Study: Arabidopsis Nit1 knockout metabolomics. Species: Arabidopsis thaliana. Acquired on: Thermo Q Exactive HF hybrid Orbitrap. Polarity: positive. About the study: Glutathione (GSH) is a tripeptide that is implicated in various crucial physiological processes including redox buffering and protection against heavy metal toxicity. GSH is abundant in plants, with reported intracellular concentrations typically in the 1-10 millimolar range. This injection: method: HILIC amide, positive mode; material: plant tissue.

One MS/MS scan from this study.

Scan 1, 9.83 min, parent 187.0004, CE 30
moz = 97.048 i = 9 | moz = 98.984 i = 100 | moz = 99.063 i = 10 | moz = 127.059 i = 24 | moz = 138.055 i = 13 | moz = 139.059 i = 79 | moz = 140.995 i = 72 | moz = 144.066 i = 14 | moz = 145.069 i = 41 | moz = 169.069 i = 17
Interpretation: Likely 3-phosphoglyceric acid, O=C(O)C(O)COP(=O)(O)O (C3H7O7P, [M+H]+).
